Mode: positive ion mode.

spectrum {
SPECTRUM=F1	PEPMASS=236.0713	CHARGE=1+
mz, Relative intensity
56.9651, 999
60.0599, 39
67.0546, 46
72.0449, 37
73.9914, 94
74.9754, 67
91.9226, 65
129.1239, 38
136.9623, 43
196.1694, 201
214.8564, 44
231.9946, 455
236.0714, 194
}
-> Reads as calcium adduct ion (CaC12H15NNa+). Confidence 0.55. Retention time: 11.6 min.

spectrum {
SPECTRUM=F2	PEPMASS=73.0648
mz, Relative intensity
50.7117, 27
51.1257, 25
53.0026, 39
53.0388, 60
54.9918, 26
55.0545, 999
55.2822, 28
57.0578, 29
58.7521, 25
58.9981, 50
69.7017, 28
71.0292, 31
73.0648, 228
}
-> Likely formula C4H8O ([M+H]+, ion C4H9O+). Confidence 0.94. Retention time: 11.6 min.
Peak assignments: 55.0545 C4H7+ (loss of H2O); 73.0648 precursor
Candidates for C4H8O [M+H]+, with the chance of each: Tetrahydrofuran, C1CCOC1, p=34%; Butanone, CCC(C)=O, p=8%; 2-methylpropanal, CC(C)C=O, p=6%; Cyclobutanol, OC1CCC1, p=3%; not listed, p=49%

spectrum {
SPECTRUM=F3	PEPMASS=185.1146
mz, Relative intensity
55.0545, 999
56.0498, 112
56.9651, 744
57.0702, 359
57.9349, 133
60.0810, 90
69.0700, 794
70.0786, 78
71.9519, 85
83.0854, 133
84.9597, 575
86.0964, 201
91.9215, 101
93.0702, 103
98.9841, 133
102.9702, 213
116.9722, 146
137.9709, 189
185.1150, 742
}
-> Low-mass fragments fit 60.0810 C3H10N+, 57.0702 C4H9+. No formula scored well. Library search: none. Retention time: 11.7 min.

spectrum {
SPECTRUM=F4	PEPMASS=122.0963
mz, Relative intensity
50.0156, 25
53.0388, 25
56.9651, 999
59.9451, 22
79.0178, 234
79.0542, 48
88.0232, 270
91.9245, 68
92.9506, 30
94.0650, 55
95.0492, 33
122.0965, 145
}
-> Ion formula probably C8H12N+. A better scan would help confirm this. Some main peaks are unassigned, so the spectrum may be mixed. Retention time: 11.7 min.

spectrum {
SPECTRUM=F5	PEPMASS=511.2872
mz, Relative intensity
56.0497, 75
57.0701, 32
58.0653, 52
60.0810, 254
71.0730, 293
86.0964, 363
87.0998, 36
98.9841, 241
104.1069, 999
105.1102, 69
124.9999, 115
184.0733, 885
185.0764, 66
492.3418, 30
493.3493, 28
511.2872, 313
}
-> Low-mass fragments fit 104.1069 C5H14NO+, 86.0964 C5H12N+, 60.0810 C3H10N+, 58.0653 C3H8N+, 56.0497 C3H6N+. No formula scored well. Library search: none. Retention time: 11.7 min.

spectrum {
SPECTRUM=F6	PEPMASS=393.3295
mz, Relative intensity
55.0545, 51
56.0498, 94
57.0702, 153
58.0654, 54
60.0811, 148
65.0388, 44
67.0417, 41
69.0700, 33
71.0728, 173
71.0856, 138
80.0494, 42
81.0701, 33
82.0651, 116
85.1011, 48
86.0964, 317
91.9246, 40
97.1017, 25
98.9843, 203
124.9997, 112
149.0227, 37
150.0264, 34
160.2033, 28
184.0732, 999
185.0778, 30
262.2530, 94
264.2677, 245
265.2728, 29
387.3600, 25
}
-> Low-mass fragments fit 86.0964 C5H12N+, 82.0651 C5H8N+, 71.0856 C5H11+, 60.0811 C3H10N+, 58.0654 C3H8N+, 57.0702 C4H9+, 56.0498 C3H6N+, 55.0545 C4H7+. No formula scored well. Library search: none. Retention time: 11.7 min.

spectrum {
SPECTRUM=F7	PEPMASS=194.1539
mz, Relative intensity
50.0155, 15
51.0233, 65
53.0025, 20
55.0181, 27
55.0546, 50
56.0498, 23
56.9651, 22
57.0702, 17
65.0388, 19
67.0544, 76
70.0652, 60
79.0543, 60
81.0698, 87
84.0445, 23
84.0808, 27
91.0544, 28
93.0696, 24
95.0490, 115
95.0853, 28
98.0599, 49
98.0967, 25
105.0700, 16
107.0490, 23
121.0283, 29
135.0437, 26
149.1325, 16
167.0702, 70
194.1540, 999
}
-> Ion formula probably C12H20NO+. Confidence 0.71. Retention time: 11.7 min.
Peak assignments: 50.0155 C4H2+•; 51.0233 C4H3+; 53.0025 C3HO+; 55.0181 C3H3O+; 55.0546 C4H7+; 56.0498 C3H6N+; 57.0702 C4H9+; 65.0388 C5H5+; 67.0544 C5H7+; 70.0652 C4H8N+; 79.0543 C6H7+; 81.0698 C6H9+; 84.0445 C4H6NO+; 84.0808 C5H10N+; 91.0544 C7H7+; 93.0696 C7H9+; 95.0490 C6H7O+ (loss of C6H13N); 95.0853 C7H11+ (loss of C5H9NO); 98.0599 C5H8NO+ (loss of C7H12); 98.0967 C6H12N+ (loss of C6H8O); 105.0700 C8H9+ (loss of C4H11NO); 107.0490 C7H7O+ (loss of C5H13N); 149.1325 C11H17+ (loss of CH3NO); 194.1540 precursor
Candidates for C12H19NO [M+H]+, with the chance of each: 1-azatricyclo[7.3.1.05,13]tridecan-2-one, O=C1CCC2CCCC3CCCN1C32, p=21%; not listed, p=79%

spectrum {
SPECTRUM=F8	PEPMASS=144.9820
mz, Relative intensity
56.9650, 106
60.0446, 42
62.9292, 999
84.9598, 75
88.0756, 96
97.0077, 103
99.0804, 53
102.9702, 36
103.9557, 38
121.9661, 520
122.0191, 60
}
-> Reads as inorganic or metal-containing ion. A better scan would help confirm this. Confidence 0.78. Retention time: 11.7 min.

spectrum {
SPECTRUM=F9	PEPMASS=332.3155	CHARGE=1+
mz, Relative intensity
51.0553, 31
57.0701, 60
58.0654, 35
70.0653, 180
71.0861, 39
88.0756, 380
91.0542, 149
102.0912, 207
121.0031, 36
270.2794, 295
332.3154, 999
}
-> Likely formula C19H41NO3 ([M+H]+, ion C19H42NO3+). Confidence 0.89. Retention time: 11.7 min.
Peak assignments: 57.0701 C4H9+; 58.0654 C3H8N+; 70.0653 C4H8N+; 71.0861 C5H11+; 88.0756 C4H10NO+; 91.0542 C7H7+; 102.0912 C5H12NO+; 270.2794 C17H36NO+ (loss of C2H6O2); 332.3154 precursor
Candidates for C19H41NO3 [M+H]+, with the chance of each: CCCCCCCCCCCCCN(CCO)CCOCCO (in silico), p=20%; not listed, p=80%

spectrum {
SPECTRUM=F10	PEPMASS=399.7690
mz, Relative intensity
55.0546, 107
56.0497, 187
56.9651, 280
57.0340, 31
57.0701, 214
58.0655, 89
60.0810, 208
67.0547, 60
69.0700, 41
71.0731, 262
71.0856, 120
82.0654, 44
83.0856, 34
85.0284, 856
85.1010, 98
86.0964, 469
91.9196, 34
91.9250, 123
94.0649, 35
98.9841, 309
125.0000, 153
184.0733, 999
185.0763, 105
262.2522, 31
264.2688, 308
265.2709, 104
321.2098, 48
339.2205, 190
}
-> Low-mass fragments fit 86.0964 C5H12N+, 85.1010 C6H13+, 85.0284 C4H5O2+, 71.0856 C5H11+, 67.0547 C5H7+, 60.0810 C3H10N+, 58.0655 C3H8N+, 57.0701 C4H9+, 56.0497 C3H6N+, 55.0546 C4H7+. No formula scored well. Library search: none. Retention time: 11.7 min.

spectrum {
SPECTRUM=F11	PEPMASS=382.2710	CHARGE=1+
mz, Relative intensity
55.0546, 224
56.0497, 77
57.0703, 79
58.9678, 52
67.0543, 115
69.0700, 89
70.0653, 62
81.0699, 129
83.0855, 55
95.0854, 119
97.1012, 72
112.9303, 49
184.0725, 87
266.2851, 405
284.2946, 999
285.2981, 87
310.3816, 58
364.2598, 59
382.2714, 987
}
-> Likely the lipid SPBP 18:0;O2 (C18H40NO5P, [M+H]+). Confidence 0.89. Retention time: 11.7 min.
Peak assignments: 55.0546 C4H7+; 56.0497 C3H6N+; 57.0703 C4H9+; 67.0543 C5H7+; 69.0700 C5H9+; 70.0653 C4H8N+; 81.0699 C6H9+; 83.0855 C6H11+; 95.0854 C7H11+; 97.1012 C7H13+; 184.0725 C5H15NO4P+; 284.2946 C18H38NO+ (loss of H3PO4); 364.2598 C18H39NO4P+ (loss of H2O); 382.2714 precursor

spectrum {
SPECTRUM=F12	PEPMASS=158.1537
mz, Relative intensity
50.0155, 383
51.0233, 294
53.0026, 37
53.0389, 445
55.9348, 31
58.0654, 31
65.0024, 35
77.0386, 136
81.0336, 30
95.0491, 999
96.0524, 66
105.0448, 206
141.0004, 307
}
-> Ion formula probably C9H20NO+. This spectrum alone may not be enough to confirm it. Some main peaks are unassigned, so the spectrum may be mixed. Retention time: 11.8 min.

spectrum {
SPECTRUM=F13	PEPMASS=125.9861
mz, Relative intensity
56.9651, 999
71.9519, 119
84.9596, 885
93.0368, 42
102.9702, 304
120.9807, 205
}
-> Reads as inorganic or metal-containing ion. Confidence 0.80. Retention time: 11.8 min.

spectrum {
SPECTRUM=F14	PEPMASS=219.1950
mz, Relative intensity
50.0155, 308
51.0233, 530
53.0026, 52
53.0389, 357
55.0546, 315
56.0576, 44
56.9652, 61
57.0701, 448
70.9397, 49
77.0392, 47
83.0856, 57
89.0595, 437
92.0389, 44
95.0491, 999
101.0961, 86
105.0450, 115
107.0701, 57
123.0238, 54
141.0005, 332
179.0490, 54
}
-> Ion formula C12H27O3+; adduct and structure open. Confidence 0.96. Retention time: 11.8 min.
Peak assignments: 51.0233 C4H3+; 53.0389 C4H5+; 55.0546 C4H7+; 57.0701 C4H9+; 83.0856 C6H11+; 101.0961 C6H13O+; 107.0701 C4H11O3+

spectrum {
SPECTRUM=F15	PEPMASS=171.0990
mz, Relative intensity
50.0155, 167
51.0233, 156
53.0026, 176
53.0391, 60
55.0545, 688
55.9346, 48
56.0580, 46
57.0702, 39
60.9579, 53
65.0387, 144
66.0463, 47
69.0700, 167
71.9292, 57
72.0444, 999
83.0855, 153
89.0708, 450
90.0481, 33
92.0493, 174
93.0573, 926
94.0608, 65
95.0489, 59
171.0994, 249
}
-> Ion formula C12H12N+; adduct and structure open. What was isolated is the M+1 isotope of that ion. Confidence 0.98. Retention time: 11.8 min.

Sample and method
Species: Homo sapiens
MS platform: Q Exactive
Clinical group: first episode psychosis
Material: plasma
Data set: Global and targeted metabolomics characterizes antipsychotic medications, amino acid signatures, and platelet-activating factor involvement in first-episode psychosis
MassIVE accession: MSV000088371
